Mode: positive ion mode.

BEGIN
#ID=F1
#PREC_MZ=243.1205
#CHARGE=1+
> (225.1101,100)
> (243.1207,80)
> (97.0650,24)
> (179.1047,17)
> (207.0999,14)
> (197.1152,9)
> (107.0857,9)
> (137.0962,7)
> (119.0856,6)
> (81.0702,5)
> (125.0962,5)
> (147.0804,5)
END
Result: Ion C10H20NaO5+, likely [M+Na]+ of C10H20O5; structure open. Retention time: 2.5 min.
Peak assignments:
m/z 81.0702 C6H9+
m/z 97.0650 C6H9O+
m/z 107.0857 C8H11+
m/z 119.0856 C9H11+
m/z 125.0962 C8H13O+
m/z 147.0804 C10H11O+
m/z 179.1047 C9H16NaO2+
m/z 197.1152 C9H18NaO3+
m/z 225.1101 C10H18NaO4+
m/z 243.1207 C10H20NaO5+ (precursor)

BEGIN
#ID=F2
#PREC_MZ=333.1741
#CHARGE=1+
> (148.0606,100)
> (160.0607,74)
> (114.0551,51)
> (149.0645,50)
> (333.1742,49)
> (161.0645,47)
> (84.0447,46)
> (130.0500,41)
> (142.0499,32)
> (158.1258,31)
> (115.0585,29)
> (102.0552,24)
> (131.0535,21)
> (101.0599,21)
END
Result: Ion C15H26NO7+, likely [M+H]+ of C15H25NO7; structure open. What was isolated is the M+1 isotope of that ion. Retention time: 2.4 min.

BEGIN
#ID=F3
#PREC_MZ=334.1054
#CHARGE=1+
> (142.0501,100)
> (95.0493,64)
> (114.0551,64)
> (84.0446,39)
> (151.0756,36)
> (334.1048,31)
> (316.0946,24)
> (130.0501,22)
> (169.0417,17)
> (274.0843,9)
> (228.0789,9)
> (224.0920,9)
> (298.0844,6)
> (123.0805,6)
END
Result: Neutral losses: H2O to 316.0946. Tentative formulas, best first: C13H21NO7P+, score 0.59; C18H17NNaO4+, score 0.28. Top candidate: [M+H]+ of C13H20NO7P. Assuming C13H21NO7P+: assigned ions: 316.0946 C13H19NO6P+, 298.0844 C13H17NO5P+, 274.0843 C11H17NO5P+, 228.0789 C10H15NO3P+, 224.0920 C11H14NO4+, 151.0756 C9H11O2+, 142.0501 C6H8NO3+, 130.0501 C5H8NO3+, 123.0805 C8H11O+, 114.0551 C5H8NO2+, 95.0493 C6H7O+, 84.0446 C4H6NO+. Retention time: 2.6 min.

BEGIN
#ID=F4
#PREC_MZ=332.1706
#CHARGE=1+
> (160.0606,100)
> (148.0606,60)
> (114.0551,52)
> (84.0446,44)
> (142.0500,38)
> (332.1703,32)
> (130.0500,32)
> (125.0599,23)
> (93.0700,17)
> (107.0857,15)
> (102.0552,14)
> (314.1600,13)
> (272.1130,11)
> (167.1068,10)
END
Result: Ion C15H26NO7+, likely [M+H]+ of C15H25NO7; structure open. Retention time: 2.5 min.
Peak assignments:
m/z 84.0446 C4H6NO+
m/z 93.0700 C7H9+
m/z 102.0552 C4H8NO2+
m/z 107.0857 C8H11+
m/z 114.0551 C5H8NO2+
m/z 125.0599 C7H9O2+
m/z 130.0500 C5H8NO3+
m/z 142.0500 C6H8NO3+
m/z 148.0606 C5H10NO4+
m/z 160.0606 C6H10NO4+
m/z 167.1068 C10H15O2+
m/z 272.1130 C12H18NO6+
m/z 314.1600 C15H24NO6+
m/z 332.1703 C15H26NO7+ (precursor)

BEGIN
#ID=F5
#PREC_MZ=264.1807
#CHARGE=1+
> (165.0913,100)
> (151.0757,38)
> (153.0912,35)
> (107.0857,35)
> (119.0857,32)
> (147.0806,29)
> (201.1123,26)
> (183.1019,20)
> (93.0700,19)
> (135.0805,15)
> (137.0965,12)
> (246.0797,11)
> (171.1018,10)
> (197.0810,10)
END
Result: Tentative composition C12H26NO5+. A better scan would help confirm this. Retention time: 2.1 min.
Peak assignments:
m/z 93.0700 C7H9+
m/z 107.0857 C8H11+
m/z 119.0857 C9H11+
m/z 135.0805 C9H11O+
m/z 147.0806 C10H11O+
m/z 151.0757 C9H11O2+
m/z 153.0912 C9H13O2+
m/z 165.0913 C10H13O2+
m/z 171.1018 C9H15O3+
m/z 183.1019 C10H15O3+
m/z 201.1123 C10H17O4+

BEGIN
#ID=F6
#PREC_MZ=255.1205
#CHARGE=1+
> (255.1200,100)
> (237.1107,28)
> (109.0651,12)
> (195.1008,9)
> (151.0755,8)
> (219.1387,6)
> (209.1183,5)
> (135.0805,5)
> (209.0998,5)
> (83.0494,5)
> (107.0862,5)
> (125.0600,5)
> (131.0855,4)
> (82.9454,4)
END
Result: Neutral losses: H2O to 237.1107. Low-mass fragments fit 131.0855 C10H11+, 83.0494 C5H7O+. Retention time: 2.5 min.

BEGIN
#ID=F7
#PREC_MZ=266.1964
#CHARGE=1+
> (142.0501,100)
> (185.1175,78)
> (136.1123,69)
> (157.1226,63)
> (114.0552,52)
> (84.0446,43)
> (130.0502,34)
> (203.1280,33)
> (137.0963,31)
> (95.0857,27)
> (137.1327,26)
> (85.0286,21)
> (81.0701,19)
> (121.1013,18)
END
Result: Tentative composition C12H28NO5+. Retention time: 2.5 min.
Peak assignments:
m/z 81.0701 C6H9+
m/z 84.0446 C4H6NO+
m/z 85.0286 C4H5O2+
m/z 95.0857 C7H11+
m/z 114.0552 C5H8NO2+
m/z 130.0502 C5H8NO3+
m/z 136.1123 C9H14N+
m/z 137.1327 C10H17+
m/z 157.1226 C9H17O2+
m/z 185.1175 C10H17O3+
m/z 203.1280 C10H19O4+

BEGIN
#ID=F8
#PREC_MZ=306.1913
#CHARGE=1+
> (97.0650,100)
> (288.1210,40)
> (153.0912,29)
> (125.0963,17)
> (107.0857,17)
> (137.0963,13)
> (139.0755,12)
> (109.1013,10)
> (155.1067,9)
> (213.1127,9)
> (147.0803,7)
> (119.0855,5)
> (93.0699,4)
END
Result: Tentative composition C14H28NO6+. The call may need more than this one scan. Retention time: 2.5 min.
Peak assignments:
m/z 93.0699 C7H9+
m/z 97.0650 C6H9O+
m/z 107.0857 C8H11+
m/z 109.1013 C8H13+
m/z 119.0855 C9H11+
m/z 125.0963 C8H13O+
m/z 139.0755 C8H11O2+
m/z 147.0803 C10H11O+
m/z 153.0912 C9H13O2+
m/z 155.1067 C9H15O2+
m/z 213.1127 C11H17O4+

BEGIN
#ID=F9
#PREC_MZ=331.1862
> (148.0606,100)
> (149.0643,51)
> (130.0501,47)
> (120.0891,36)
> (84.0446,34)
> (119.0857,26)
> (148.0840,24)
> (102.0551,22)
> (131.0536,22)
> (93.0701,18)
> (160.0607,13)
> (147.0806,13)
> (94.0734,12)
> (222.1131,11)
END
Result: Tentative composition C15H27N2O6+. Retention time: 2.3 min.
Peak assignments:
m/z 84.0446 C4H6NO+
m/z 93.0701 C7H9+
m/z 102.0551 C4H8NO2+
m/z 119.0857 C9H11+
m/z 130.0501 C5H8NO3+
m/z 147.0806 C10H11O+
m/z 148.0606 C5H10NO4+
m/z 160.0607 C6H10NO4+
m/z 222.1131 C12H16NO3+

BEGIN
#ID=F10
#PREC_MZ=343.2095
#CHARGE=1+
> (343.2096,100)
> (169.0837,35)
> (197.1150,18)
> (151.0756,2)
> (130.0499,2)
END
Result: Low-mass fragments fit 130.0499 C5H8NO3+. Tentative formulas, best first: C16H32NaO6+, score 0.09. Retention time: 2.5 min.

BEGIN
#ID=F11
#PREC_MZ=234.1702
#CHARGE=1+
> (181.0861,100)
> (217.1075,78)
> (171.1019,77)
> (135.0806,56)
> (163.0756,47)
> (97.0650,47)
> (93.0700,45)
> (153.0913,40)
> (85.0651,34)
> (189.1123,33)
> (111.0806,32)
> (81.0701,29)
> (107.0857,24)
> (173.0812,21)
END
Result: Ion C11H24NO4+, likely [M+NH4]+ of C11H20O4; structure open. Retention time: 2.0 min.
Peak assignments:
m/z 81.0701 C6H9+
m/z 85.0651 C5H9O+
m/z 93.0700 C7H9+
m/z 97.0650 C6H9O+
m/z 107.0857 C8H11+
m/z 111.0806 C7H11O+
m/z 135.0806 C9H11O+
m/z 153.0913 C9H13O2+
m/z 171.1019 C9H15O3+
m/z 189.1123 C9H17O4+

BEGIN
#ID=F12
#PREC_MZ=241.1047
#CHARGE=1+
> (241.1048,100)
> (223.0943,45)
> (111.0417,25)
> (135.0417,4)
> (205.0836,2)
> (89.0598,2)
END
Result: Tentative composition C10H18NaO5+. Retention time: 2.2 min.
Peak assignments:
m/z 89.0598 C4H9O2+
m/z 111.0417 C4H8NaO2+
m/z 135.0417 C6H8NaO2+
m/z 223.0943 C10H16NaO4+
m/z 241.1048 C10H18NaO5+ (precursor)

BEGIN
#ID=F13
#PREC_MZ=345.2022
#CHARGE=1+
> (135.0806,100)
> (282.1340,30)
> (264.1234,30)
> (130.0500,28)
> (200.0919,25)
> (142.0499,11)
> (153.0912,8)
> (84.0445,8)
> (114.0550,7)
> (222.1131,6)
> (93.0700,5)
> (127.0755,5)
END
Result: Tentative composition C16H29N2O6+. Retention time: 2.4 min.
Peak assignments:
m/z 84.0445 C4H6NO+
m/z 93.0700 C7H9+
m/z 114.0550 C5H8NO2+
m/z 127.0755 C7H11O2+
m/z 130.0500 C5H8NO3+
m/z 135.0806 C9H11O+
m/z 142.0499 C6H8NO3+
m/z 153.0912 C9H13O2+
m/z 200.0919 C9H14NO4+
m/z 264.1234 C14H18NO4+
m/z 282.1340 C14H20NO5+

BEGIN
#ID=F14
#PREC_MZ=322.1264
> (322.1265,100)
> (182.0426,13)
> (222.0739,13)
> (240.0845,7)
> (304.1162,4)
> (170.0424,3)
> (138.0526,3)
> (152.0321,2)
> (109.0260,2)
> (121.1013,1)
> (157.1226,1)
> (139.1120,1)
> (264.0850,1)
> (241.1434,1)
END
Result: Tentative composition C14H21NNaO6+. Retention time: 2.3 min.
Peak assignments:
m/z 109.0260 C4H6NaO2+
m/z 138.0526 C5H9NNaO2+
m/z 139.1120 C9H15O+
m/z 152.0321 C5H7NNaO3+
m/z 157.1226 C9H17O2+
m/z 170.0424 C5H9NNaO4+
m/z 182.0426 C6H9NNaO4+
m/z 222.0739 C9H13NNaO4+
m/z 240.0845 C9H15NNaO5+
m/z 241.1434 C13H21O4+
m/z 264.0850 C11H15NNaO5+
m/z 304.1162 C14H19NNaO5+
m/z 322.1265 C14H21NNaO6+ (precursor)

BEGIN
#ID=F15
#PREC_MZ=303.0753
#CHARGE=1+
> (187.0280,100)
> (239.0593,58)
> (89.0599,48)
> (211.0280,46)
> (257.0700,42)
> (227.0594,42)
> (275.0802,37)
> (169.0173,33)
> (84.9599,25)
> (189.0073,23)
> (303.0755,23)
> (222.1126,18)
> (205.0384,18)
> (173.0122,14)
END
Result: Reads as metal adduct ion. Retention time: 2.3 min.

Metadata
Instrument: Q Exactive
Run type: standard
Material: 7'-COOH-L-NGG
Method: Q Exactive
Dataset: 220420 PcuspJA EnvMetabOrbi
